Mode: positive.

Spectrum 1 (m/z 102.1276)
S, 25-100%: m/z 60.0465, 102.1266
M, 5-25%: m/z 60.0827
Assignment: Best ion formula, uncertain: C6H16N+. RT 63 s.

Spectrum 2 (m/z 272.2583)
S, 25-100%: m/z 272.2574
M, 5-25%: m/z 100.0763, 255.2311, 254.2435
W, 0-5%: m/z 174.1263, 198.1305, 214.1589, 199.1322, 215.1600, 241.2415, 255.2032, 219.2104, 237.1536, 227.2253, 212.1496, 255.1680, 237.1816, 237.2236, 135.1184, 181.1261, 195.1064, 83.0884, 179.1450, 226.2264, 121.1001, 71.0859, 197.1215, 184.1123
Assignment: Ion formula C16H34NO2+; adduct and structure open. RT 63 s.

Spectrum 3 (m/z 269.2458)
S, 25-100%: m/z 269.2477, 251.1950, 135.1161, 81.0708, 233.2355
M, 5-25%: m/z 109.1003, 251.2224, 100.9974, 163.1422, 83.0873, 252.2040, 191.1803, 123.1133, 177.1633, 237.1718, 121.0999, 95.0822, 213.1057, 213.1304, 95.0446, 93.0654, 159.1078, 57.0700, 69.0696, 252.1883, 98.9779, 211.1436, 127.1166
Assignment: By mass alone: 69.0696 C5H9+, 57.0700 C4H9+. RT 66 s.

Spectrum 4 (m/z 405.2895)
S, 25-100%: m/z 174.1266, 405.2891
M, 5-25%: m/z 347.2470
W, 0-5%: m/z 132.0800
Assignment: C27H37N2O+; most likely C27H36N2O as [M+H]+. No structure assigned. RT 73 s.
Peak formulas, by exact mass: 405.2891 C27H37N2O+ (precursor); 347.2470 C24H31N2+; 174.1266 C12H16N+
Structure candidates for C27H36N2O [M+H]+, most likely first: CN1c2ccccc2C(C)(C)CC1CC(=O)CC1CC(C)(C)c2ccccc2N1C, p=0.11; something else, p=0.89

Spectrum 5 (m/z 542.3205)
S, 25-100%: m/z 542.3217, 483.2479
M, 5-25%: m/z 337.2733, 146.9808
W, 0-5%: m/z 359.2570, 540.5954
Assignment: C26H50NNaO7P+; most likely C26H50NO7P as [M+Na]+. No structure assigned. Likely class: Glycerophospholipids. RT 79 s.
Peak formulas, by exact mass: 542.3217 C26H50NNaO7P+ (precursor); 483.2479 C23H41NaO7P+; 337.2733 C21H37O3+; 146.9808 C2H5NaO4P+

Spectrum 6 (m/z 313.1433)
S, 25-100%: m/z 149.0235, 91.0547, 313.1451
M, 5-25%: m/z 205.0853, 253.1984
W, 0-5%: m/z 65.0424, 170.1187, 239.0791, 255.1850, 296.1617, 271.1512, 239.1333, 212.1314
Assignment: Likely Benzyl butyl phthalate, CCCCOC(=O)c1ccccc1C(=O)OCc1ccccc1 or a close isomer (C19H20O4, [M+H]+). Likely class: Benzene and substituted derivatives. RT 86 s.
Peak formulas, by exact mass: 313.1451 C19H21O4+ (precursor); 205.0853 C12H13O3+; 149.0235 C8H5O3+; 91.0547 C7H7+
Structure candidates for C19H20O4 [M+H]+, most likely first: Benzyl butyl phthalate, CCCCOC(=O)c1ccccc1C(=O)OCc1ccccc1, p=0.44; something else, p=0.56

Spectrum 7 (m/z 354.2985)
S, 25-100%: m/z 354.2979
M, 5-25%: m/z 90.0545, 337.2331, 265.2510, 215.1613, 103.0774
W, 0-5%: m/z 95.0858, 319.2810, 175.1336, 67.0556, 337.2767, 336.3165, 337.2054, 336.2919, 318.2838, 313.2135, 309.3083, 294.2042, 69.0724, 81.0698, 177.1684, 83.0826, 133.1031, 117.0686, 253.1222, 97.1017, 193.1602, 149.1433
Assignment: C21H40NO3+; most likely C21H39NO3 as [M+H]+. No structure assigned. RT 89 s.

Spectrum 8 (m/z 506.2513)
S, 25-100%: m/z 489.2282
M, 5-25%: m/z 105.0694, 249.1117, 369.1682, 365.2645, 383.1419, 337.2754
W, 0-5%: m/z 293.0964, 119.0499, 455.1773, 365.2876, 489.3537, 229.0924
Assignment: Best ion formula, uncertain: C30H36NO6+. RT 89 s.
Peak formulas, by exact mass: 489.2282 C30H33O6+; 369.1682 C22H25O5+; 249.1117 C14H17O4+; 105.0694 C8H9+

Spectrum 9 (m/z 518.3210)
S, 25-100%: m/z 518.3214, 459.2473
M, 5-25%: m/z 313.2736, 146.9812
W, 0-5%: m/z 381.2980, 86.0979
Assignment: Tentatively the lipid LPC 16:0 (C24H50NO7P, [M+Na]+). RT 92 s.
Peak formulas, by exact mass: 518.3214 C24H50NNaO7P+ (precursor); 459.2473 C21H41NaO7P+; 313.2736 C19H37O3+; 146.9812 C2H5NaO4P+

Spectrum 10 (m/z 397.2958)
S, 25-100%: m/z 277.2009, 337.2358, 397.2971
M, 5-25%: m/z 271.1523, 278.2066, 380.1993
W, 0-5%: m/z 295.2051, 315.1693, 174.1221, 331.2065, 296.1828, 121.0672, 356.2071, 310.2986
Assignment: Best ion formula, uncertain: C23H41O5+. Another ion of the same compound would help confirm this. RT 94 s.
Peak formulas, by exact mass: 397.2971 C23H41O5+ (precursor); 337.2358 C20H33O4+; 295.2051 C21H27O+; 277.2009 C14H29O5+; 271.1523 C14H23O5+

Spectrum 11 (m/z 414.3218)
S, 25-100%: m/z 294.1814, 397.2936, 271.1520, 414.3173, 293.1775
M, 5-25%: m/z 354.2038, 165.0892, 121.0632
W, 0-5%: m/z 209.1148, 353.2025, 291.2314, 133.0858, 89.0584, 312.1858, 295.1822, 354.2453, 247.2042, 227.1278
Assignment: Tentative formulas, best first: C23H44NO5+ (score 0.63, explains 41%). If C23H44NO5+: fragments: 397.2936 C23H41O5+, 271.1520 C14H23O5+. Neutral losses: NH3 to 397.2936. RT 94 s.

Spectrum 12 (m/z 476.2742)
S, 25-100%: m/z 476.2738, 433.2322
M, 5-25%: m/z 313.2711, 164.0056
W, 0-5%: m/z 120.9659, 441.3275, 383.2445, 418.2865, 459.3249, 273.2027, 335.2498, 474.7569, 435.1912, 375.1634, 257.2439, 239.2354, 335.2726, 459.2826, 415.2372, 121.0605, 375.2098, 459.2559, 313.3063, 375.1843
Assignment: Tentatively the lipid LPE 16:0 (C21H44NO7P, [M+Na]+). Another ion of the same compound would help confirm this. RT 94 s.
Peak formulas, by exact mass: 476.2738 C21H44NNaO7P+ (precursor); 433.2322 C19H39NaO7P+; 313.2711 C19H37O3+

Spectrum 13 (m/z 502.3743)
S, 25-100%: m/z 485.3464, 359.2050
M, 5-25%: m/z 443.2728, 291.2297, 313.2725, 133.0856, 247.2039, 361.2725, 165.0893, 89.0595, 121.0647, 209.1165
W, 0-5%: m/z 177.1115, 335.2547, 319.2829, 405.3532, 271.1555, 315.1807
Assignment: Neutral losses: NH3 to 485.3464. By mass alone: 89.0595 C4H9O2+. RT 94 s.

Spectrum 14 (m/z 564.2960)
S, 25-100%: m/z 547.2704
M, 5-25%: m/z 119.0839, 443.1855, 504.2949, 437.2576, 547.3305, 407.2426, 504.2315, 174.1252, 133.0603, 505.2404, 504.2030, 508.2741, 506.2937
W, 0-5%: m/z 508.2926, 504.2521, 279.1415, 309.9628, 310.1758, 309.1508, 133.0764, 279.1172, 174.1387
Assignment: Best ion formula, uncertain: C33H42NO7+. This scan alone may not settle the call. RT 95 s.
Peak formulas, by exact mass: 547.2704 C33H39O7+; 437.2576 C27H35NO4+•; 407.2426 C23H35O6+; 279.1415 C12H23O7+

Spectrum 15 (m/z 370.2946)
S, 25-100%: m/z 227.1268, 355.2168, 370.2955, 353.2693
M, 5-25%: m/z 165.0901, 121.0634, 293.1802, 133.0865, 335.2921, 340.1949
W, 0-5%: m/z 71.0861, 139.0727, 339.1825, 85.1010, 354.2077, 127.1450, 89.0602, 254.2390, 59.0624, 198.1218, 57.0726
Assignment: [M+NH4]+ of C21H36O4; a weak lead is CCCCCCC(C)(C)c1ccc(OCCOCCOCCO)cc1 or something close to it. RT 96 s.
Peak formulas, by exact mass: 370.2955 C21H40NO4+ (precursor); 353.2693 C21H37O4+; 227.1268 C12H19O4+; 165.0901 C10H13O2+; 121.0634 C8H9O+; 71.0861 C5H11+
Structure candidates for C21H36O4 [M+NH4]+, most likely first: CCCCCCC(C)(C)c1ccc(OCCOCCOCCO)cc1, p=0.43; 2-[2-[2-(4-nonylphenoxy)ethoxy]ethoxy]ethanol, CCCCCCCCCc1ccc(OCCOCCOCCO)cc1, p=0.03; something else, p=0.54

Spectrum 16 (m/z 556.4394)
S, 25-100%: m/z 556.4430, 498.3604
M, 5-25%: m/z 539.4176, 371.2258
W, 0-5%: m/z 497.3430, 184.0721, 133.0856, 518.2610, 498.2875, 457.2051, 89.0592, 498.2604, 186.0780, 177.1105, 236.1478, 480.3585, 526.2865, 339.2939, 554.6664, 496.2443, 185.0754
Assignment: Ion formula C28H62NO9+; adduct and structure open. Likely class: Organooxygen compounds. This scan alone may not settle the call. RT 98 s.
Peak formulas, by exact mass: 556.4430 C28H62NO9+ (precursor); 539.4176 C28H59O9+; 498.3604 C24H52NO9+; 371.2258 C16H35O9+; 133.0856 C6H13O3+; 89.0592 C4H9O2+

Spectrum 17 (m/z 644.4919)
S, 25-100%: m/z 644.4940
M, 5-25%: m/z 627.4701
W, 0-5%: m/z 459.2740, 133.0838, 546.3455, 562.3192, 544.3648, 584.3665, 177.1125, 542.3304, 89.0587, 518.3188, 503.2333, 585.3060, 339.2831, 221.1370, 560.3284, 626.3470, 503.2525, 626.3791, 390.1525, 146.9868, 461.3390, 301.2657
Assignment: Best ion formula, uncertain: C32H70NO11+. This scan alone may not settle the call. RT 98 s.

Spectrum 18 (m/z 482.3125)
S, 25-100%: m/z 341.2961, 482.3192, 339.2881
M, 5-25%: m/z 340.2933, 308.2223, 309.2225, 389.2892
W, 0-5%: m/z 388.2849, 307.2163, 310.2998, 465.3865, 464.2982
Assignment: Best ion formula, uncertain: C23H47NO7P+. The selected precursor is its M+2 isotope peak. RT 101 s.

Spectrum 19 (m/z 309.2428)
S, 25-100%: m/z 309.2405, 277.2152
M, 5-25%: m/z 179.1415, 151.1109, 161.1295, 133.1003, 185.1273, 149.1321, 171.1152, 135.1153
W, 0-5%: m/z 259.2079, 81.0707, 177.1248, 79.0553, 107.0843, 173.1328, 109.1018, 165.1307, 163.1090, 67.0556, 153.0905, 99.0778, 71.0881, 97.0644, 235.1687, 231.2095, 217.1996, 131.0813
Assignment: Likely the lipid FA 18:3;O methyl ester (C19H32O3, [M+H]+). RT 111 s.
Peak formulas, by exact mass: 309.2405 C19H33O3+ (precursor); 277.2152 C18H29O2+; 179.1415 C12H19O+; 151.1109 C10H15O+; 149.1321 C11H17+; 133.1003 C10H13+; 107.0843 C8H11+; 81.0707 C6H9+; 79.0553 C6H7+

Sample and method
Species: Aedes albopictus
Method: QTOF positive mode
Treatment: long day photoperiod (16h light:8h dark), non-diapause
Material: eggs
Time: 11 days post-oviposition
Study: Metabolomics Workbench ST000722 - GNPS - Metabolomics of Diapause in Aedes albopictus
Keywords: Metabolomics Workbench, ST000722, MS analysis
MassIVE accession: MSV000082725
